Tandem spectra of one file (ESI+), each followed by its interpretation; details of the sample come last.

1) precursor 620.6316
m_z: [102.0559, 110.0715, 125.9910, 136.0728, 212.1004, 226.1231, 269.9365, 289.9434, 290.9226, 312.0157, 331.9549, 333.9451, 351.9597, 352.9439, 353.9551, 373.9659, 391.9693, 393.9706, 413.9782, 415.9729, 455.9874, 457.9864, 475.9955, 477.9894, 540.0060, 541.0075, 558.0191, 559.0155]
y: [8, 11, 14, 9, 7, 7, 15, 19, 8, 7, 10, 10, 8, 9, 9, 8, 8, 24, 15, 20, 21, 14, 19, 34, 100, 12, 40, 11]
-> Low-mass fragments fit 102.0559 C4H8NO2+. Formula: undetermined. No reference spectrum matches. Observed at 4.5 min.

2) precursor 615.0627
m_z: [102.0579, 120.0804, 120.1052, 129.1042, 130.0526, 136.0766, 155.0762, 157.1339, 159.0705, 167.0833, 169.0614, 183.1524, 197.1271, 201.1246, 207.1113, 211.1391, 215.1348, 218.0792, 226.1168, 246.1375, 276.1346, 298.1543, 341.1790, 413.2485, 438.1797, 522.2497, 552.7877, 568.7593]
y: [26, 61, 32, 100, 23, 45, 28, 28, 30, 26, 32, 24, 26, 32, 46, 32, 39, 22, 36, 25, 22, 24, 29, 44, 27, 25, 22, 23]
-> Low-mass fragments fit 157.1339 C8H17N2O+, 120.0804 C8H10N+. Formula: undetermined. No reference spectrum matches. Observed at 4.2 min.

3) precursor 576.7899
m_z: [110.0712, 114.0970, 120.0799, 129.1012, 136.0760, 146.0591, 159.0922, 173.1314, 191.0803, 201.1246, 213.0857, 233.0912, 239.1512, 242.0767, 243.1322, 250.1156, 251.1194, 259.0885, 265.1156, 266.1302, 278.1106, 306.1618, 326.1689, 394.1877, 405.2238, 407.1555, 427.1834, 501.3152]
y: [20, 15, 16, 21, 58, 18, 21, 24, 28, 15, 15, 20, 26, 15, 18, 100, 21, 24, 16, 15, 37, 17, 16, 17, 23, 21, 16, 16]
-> Low-mass fragments fit 136.0760 C8H10NO+, 120.0799 C8H10N+. Formula: undetermined. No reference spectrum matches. Observed at 4.7 min.

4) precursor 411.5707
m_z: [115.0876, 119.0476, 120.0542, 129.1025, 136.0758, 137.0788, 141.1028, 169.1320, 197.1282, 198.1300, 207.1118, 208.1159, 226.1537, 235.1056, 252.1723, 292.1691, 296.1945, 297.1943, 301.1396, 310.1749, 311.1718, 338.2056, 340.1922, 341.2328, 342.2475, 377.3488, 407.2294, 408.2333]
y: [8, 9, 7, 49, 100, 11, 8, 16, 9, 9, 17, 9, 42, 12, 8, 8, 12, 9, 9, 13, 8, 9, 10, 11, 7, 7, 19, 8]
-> Low-mass fragments fit 141.1028 C7H13N2O+, 136.0758 C8H10NO+, 129.1025 C6H13N2O+. Formula: undetermined. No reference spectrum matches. Observed at 3.3 min.

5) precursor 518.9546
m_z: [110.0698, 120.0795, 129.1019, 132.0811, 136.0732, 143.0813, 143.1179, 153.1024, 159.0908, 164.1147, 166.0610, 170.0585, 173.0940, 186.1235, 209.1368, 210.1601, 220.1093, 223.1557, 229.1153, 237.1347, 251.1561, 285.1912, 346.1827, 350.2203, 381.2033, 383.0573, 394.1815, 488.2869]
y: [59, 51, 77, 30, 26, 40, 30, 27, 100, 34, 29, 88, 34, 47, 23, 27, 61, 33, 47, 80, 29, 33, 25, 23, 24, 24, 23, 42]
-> Low-mass fragments fit 159.0908 C10H11N2+, 153.1024 C8H13N2O+, 143.1179 C7H15N2O+, 143.0813 C6H11N2O2+, 132.0811 C9H10N+. Formula: undetermined. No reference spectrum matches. Observed at 4.7 min.

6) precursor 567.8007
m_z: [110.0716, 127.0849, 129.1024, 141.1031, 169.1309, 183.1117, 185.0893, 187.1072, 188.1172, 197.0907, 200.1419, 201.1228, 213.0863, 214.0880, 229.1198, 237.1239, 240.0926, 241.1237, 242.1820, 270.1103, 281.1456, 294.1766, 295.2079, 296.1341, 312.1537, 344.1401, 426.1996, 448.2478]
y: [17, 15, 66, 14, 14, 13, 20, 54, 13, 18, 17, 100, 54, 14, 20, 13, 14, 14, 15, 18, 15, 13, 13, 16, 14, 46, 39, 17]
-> Low-mass fragments fit 129.1024 C6H13N2O+. Formula: undetermined. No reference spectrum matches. Observed at 4.5 min.

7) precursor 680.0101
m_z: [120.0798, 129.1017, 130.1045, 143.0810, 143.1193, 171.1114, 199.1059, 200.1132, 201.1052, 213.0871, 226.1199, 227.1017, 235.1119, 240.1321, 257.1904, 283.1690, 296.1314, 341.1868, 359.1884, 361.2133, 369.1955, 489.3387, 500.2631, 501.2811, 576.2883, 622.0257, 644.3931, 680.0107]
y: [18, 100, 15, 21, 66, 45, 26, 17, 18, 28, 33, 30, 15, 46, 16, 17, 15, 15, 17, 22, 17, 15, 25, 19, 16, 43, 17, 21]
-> Low-mass fragments fit 143.0810 C6H11N2O2+, 120.0798 C8H10N+. Formula: undetermined. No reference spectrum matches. Observed at 4.4 min.

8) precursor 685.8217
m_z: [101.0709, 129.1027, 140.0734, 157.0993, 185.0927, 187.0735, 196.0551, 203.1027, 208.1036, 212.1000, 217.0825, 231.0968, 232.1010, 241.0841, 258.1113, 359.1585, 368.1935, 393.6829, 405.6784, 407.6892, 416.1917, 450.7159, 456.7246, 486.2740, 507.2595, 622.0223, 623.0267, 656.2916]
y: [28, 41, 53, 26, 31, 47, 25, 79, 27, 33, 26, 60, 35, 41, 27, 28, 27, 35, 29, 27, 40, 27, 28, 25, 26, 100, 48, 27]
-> Low-mass fragments fit 129.1027 C6H13N2O+, 101.0709 C4H9N2O+. Formula: undetermined. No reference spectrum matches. Observed at 3.1 min.

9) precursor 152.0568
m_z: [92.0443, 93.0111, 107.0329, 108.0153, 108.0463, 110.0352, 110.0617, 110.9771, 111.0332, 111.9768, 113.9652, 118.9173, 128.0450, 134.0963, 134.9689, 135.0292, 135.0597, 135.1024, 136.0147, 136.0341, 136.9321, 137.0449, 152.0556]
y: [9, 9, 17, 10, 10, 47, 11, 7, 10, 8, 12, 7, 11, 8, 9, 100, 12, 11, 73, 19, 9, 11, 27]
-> Composition C5H6N5O+; not identified further. May be an in-source fragment. Much of the strong signal is not assigned to this ion. Observed at 0.4 min.

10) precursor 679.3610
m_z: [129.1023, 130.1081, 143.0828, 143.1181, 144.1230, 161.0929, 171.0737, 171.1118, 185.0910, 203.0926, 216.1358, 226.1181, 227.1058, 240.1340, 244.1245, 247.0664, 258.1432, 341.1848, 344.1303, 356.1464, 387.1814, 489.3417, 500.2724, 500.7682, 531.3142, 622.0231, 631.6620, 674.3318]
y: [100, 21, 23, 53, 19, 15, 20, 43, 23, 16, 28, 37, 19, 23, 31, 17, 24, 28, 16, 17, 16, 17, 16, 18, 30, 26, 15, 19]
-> Low-mass fragments fit 143.1181 C7H15N2O+. Formula: undetermined. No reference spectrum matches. Observed at 4.4 min.

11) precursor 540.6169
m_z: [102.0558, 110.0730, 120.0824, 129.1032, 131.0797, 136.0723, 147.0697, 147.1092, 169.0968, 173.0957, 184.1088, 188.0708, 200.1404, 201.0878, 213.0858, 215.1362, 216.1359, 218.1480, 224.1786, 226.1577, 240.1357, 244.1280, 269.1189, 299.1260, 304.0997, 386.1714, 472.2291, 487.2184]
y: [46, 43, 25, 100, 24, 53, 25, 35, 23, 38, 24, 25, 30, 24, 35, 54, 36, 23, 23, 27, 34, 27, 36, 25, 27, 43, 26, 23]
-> Low-mass fragments fit 102.0558 C4H8NO2+. Formula: undetermined. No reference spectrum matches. Observed at 3.9 min.

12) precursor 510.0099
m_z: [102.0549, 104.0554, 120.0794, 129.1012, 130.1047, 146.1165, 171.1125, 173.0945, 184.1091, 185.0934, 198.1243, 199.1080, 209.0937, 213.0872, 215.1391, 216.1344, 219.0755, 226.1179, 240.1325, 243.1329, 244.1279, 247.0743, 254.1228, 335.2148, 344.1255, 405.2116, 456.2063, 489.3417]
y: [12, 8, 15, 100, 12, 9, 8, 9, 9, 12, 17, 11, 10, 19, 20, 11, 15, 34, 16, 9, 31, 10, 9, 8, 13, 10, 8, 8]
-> Low-mass fragments fit 102.0549 C4H8NO2+. Formula: undetermined. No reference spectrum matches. Observed at 4.4 min.

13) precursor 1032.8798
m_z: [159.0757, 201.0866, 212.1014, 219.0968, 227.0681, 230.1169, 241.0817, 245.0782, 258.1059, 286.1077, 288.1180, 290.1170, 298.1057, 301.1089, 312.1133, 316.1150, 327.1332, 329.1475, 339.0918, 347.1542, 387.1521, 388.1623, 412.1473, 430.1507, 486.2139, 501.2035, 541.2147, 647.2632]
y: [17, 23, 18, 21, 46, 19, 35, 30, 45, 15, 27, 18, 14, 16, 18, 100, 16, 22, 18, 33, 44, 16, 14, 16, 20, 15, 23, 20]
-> Low-mass fragments fit 159.0757 C6H11N2O3+. Formula: undetermined. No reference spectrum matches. Observed at 3.9 min.

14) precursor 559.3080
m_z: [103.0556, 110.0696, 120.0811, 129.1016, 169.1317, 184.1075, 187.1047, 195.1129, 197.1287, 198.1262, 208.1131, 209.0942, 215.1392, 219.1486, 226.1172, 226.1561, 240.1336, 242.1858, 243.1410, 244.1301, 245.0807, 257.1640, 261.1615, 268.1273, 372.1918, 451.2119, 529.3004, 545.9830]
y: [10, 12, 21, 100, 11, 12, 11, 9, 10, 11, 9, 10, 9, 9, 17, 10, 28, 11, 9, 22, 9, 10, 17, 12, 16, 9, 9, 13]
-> Low-mass fragments fit 120.0811 C8H10N+. Formula: undetermined. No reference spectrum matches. Observed at 4.7 min.

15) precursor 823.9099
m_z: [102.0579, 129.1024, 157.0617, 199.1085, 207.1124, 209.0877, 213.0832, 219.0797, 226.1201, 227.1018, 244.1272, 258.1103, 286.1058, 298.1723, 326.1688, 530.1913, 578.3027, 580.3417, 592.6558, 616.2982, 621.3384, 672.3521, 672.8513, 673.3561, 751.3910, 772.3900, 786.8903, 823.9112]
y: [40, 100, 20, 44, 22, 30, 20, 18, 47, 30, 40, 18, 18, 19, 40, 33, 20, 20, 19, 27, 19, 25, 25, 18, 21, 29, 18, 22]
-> Low-mass fragments fit 129.1024 C6H13N2O+. Formula: undetermined. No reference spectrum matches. Observed at 4.1 min.

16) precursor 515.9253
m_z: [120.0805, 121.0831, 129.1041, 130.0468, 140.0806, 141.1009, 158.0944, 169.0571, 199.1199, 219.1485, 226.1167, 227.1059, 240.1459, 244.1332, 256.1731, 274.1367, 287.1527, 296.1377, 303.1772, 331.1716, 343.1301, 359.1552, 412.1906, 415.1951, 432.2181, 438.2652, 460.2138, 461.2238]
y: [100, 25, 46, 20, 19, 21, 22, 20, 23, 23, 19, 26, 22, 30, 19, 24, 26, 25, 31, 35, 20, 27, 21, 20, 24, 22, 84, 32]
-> Low-mass fragments fit 120.0805 C8H10N+. Formula: undetermined. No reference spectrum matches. Observed at 3.4 min.

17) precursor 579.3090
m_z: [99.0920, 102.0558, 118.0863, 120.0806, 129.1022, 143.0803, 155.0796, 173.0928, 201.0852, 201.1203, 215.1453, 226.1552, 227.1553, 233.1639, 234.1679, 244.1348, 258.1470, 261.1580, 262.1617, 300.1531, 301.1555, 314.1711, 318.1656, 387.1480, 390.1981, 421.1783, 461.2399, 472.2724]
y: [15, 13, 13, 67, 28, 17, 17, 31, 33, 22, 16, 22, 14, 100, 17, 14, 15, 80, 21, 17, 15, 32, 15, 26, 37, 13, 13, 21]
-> Low-mass fragments fit 120.0806 C8H10N+, 118.0863 C5H12NO2+, 102.0558 C4H8NO2+, 99.0920 C5H11N2+. Formula: undetermined. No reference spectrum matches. Observed at 4.0 min.

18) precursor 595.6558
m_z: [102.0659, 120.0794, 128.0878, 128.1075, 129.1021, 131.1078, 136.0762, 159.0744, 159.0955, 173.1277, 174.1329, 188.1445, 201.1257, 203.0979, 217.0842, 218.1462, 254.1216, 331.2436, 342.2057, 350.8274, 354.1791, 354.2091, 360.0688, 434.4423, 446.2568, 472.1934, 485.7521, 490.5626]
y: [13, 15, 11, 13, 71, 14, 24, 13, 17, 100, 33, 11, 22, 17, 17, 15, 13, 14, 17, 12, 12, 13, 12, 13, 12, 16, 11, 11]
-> Low-mass fragments fit 136.0762 C8H10NO+, 128.1075 C7H14NO+. Formula: undetermined. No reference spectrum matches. Observed at 4.4 min.

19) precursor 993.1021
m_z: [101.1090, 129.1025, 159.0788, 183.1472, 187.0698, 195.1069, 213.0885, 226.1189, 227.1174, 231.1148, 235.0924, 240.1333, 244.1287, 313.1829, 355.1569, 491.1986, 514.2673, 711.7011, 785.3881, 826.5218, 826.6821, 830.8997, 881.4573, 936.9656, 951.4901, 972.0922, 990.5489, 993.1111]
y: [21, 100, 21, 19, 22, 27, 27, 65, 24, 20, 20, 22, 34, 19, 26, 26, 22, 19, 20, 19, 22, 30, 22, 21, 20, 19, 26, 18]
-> Low-mass fragments fit 129.1025 C6H13N2O+. Formula: undetermined. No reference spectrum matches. Observed at 3.8 min.

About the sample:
Organism or sample type: Mus musculus
MS platform: maXis
Preparation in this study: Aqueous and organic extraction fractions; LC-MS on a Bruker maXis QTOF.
Extract: aqueous
Dataset: Mouse dataset
Keywords: Mouse
